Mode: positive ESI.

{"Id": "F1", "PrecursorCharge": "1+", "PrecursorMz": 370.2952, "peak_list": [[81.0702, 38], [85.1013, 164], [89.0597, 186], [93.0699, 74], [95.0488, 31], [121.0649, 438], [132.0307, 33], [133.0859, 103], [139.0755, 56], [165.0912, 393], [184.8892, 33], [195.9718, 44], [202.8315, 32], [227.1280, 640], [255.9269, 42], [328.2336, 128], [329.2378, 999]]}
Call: C21H40NO4+; most likely C21H36O4 as [M+NH4]+. No structure assigned. Likely class: Phenol ethers. RT 646 s.
Structure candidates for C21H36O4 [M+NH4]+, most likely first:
- CCCCCCC(C)(C)c1ccc(OCCOCCOCCO)cc1, p=29%
- none of these, p=71%

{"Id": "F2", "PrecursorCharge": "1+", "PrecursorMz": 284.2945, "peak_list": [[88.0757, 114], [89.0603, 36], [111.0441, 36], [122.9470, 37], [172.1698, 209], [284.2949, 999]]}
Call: C18H38NO+; most likely C18H37NO as [M+H]+. No structure assigned. RT 680 s.
Structure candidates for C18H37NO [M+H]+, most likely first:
- 8-methyl-N-octylnonanamide, CCCCCCCCNC(=O)CCCCCCC(C)C, p=26%
- N-(6-methylheptyl)decanamide, CCCCCCCCCC(=O)NCCCCCC(C)C, p=23%
- N-octyldecanamide, CCCCCCCCCC(=O)NCCCCCCCC, p=9%
- Dodecanamide, N-hexyl-, CCCCCCCCCCCC(=O)NCCCCCC, p=5%
- none of these, p=37%

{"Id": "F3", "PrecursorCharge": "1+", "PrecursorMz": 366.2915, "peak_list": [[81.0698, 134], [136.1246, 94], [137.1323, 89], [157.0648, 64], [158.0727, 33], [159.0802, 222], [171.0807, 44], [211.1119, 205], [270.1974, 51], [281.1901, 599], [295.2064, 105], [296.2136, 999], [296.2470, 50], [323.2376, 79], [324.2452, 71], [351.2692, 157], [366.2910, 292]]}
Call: By mass alone: 137.1323 C10H17+, 81.0698 C6H9+. Formula: undetermined. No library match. RT 781 s.

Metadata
Source given for the study: environmental samples
Mass spectrometer: Q Exactive
Method: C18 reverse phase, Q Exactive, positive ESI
Extract: solid phase extraction (PPL), methanol
Material: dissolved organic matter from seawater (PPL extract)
Title: Lab ETNP 2017 and 2018
Keywords: DOM, marine metabolomes
